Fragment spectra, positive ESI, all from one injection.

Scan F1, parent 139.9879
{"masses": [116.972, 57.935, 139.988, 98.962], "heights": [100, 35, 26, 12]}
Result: Reads as inorganic or metal-containing ion. Eluted at 727 s.

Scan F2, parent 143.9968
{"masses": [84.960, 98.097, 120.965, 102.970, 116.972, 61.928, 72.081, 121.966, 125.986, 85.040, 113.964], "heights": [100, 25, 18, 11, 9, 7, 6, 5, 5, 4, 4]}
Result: Reads as inorganic or metal-containing ion. Eluted at 733 s.

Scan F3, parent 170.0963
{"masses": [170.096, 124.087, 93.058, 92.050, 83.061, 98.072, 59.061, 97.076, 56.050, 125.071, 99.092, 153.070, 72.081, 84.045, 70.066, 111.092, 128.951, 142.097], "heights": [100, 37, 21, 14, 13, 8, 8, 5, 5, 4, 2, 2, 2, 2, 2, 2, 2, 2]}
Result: Composition C12H12N+; not identified further. Eluted at 709 s.

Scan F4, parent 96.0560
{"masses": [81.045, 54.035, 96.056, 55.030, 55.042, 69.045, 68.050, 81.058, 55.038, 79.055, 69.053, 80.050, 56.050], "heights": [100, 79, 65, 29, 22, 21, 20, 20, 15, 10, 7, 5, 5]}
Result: Tentative composition C4H6N3+. Eluted at 712 s.

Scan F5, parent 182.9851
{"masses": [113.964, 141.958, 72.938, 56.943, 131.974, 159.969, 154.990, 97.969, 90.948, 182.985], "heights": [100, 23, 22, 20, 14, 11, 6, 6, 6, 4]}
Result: Reads as inorganic or metal-containing ion. Eluted at 734 s.

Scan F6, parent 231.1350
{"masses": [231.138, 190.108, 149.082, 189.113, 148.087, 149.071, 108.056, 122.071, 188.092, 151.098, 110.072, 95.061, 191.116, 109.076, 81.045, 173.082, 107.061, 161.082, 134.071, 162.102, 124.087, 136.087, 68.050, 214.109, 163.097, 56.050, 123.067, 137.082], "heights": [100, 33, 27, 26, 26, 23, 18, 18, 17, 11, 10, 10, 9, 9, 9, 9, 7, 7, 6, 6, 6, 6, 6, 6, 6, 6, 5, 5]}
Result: Mass differences fit NH3 to 214.109. Formula candidates: C11H15N6+ (100% of fragment height); C10H19N2O4+ (71% of fragment height). If C11H15N6+: assigned ions: 214.109 C11H12N5+, 190.108 C9H12N5+, 189.113 C10H13N4+, 188.092 C9H10N5+, 173.082 C9H9N4+, 163.097 C8H11N4+, 162.102 C9H12N3+, 161.082 C8H9N4+, 151.098 C7H11N4+, 149.082 C7H9N4+, 148.087 C8H10N3+, 137.082 C6H9N4+, 136.087 C7H10N3+, 134.071 C7H8N3+, 124.087 C6H10N3+, 123.067 C5H7N4+, 122.071 C6H8N3+, 110.072 C5H8N3+, 109.076 C6H9N2+, 108.056 C5H6N3+, 107.061 C6H7N2+, 95.061 C5H7N2+, 81.045 C4H5N2+, 68.050 C4H6N+, 56.050 C3H6N+. Eluted at 717 s.

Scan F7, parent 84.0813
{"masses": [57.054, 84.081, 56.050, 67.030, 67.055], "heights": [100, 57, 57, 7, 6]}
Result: Likely formula C5H9N ([M+H]+, ion C5H10N+). Eluted at 709 s.

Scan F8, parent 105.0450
{"masses": [64.019, 105.045, 55.019, 78.034], "heights": [100, 60, 37, 5], "label": ["C4H2N+", "C6H5N2+ precursor", "", "C5H4N+"]}
Result: Tentative composition C6H5N2+. This scan alone may not settle the call. Eluted at 709 s.

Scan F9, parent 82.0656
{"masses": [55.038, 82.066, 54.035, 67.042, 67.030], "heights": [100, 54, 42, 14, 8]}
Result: Likely formula C5H7N ([M+H]+, ion C5H8N+). Eluted at 711 s.

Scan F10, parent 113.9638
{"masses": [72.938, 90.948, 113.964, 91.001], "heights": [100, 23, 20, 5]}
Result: Probably not a sample metabolite as such: iron adduct ion, FeC2H4NO+. Eluted at 732 s.

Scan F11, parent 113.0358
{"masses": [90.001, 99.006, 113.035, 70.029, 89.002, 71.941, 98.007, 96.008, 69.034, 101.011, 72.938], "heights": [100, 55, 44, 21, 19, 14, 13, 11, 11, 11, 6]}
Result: Likely formula C4H4N2O2 ([M+H]+, ion C4H5N2O2+). Some main peaks are unassigned, so the spectrum may be mixed. Eluted at 733 s.

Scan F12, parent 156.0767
{"masses": [110.071, 69.045, 98.048, 139.074, 156.080, 98.097, 114.067, 97.076, 85.040, 72.081, 56.050, 58.066, 111.092], "heights": [100, 52, 30, 23, 17, 9, 9, 8, 6, 5, 5, 4, 4], "label": ["C5H8N3+ histidine immonium", "C3H5N2+", "", "C6H9N3O+•", "", "", "C4H8N3O+", "C5H9N2+", "C3H5N2O+", "C4H10N+", "C3H6N+", "C3H8N+", ""]}
Result: Likely histidine, NC(Cc1c[nH]cn1)C(=O)O (C6H9N3O2, [M+H]+). Eluted at 712 s.
Possible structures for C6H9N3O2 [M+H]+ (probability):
- histidine, NC(Cc1c[nH]cn1)C(=O)O, p=0.76
- other, p=0.24

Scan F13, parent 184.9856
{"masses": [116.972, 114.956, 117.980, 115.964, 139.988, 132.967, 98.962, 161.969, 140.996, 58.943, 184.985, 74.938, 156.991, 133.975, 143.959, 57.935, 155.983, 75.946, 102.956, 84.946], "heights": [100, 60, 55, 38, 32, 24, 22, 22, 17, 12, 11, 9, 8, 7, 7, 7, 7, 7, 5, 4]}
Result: Reads as inorganic or metal-containing ion. Eluted at 727 s.

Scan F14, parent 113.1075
{"masses": [83.061, 54.035, 70.066, 96.081, 113.107, 60.045, 86.060, 95.061, 58.066], "heights": [100, 17, 12, 12, 11, 8, 8, 7, 4], "label": ["C4H7N2+", "C3H4N+", "C4H8N+", "C6H10N+", "C6H13N2+ precursor", "", "", "", "C3H8N+"]}
Result: Likely formula C6H12N2 ([M+H]+, ion C6H13N2+). Eluted at 718 s.

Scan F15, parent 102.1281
{"masses": [102.128, 74.097, 56.050, 59.061, 60.064, 58.066, 72.081, 60.045, 57.071, 60.058, 84.081, 74.061, 85.029], "heights": [100, 20, 10, 10, 10, 9, 6, 3, 3, 3, 1, 1, 1], "label": ["C6H16N+ precursor", "C4H12N+", "", "", "", "C3H8N+", "C4H10N+", "", "C4H9+", "", "", "", ""]}
Result: Tentatively Triethylamine, CCN(CC)CC (C6H15N, [M+H]+). Class: Organonitrogen compounds. Eluted at 721 s.
Possible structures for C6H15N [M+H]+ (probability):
- Triethylamine, CCN(CC)CC, p=0.61
- N,N-dimethylbutylamine, CCCCN(C)C, p=0.04
- hexylamine, CCCCCCN, p=0.03
- other, p=0.32

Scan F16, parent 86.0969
{"masses": [86.097, 58.066, 69.070, 69.058, 71.061, 55.019, 69.053, 68.050, 69.034, 71.073, 59.069, 70.066, 56.050, 57.058, 55.055], "heights": [100, 53, 20, 16, 11, 9, 8, 7, 5, 5, 5, 4, 4, 4, 3], "label": ["C5H12N+ precursor", "C3H8N+", "C5H9+", "", "", "", "", "", "", "", "", "C4H8N+", "C3H6N+", "", "C4H7+"]}
Result: Likely formula C5H11N ([M+H]+, ion C5H12N+). Class: Organonitrogen compounds. Eluted at 717 s.

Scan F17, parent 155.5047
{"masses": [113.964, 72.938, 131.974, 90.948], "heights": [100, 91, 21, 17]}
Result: Reads as inorganic or metal-containing ion. Eluted at 731 s.

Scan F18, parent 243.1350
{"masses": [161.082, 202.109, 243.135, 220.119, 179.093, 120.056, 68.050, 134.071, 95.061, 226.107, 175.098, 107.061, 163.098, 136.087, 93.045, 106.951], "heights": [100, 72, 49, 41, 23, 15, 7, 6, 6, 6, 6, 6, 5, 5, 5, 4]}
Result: Small ions: 95.061 C5H7N2+, 68.050 C4H6N+. Eluted at 715 s.

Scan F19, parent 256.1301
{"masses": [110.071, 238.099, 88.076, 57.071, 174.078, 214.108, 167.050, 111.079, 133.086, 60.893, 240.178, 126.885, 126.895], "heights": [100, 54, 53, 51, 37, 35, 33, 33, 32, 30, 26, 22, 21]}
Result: Mass differences fit C6H10O4 to 110.071. Small ions: 88.076 C4H10NO+, 57.071 C4H9+. Eluted at 722 s.

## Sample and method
Acquired on: Q Exactive Plus
Method: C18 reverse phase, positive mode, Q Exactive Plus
State: OK
Setting: city: Harrah
Extract: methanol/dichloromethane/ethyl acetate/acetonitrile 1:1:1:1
Material: backyard soil
Study: Universtiy of Oklahoma USA soils 2019
Accession: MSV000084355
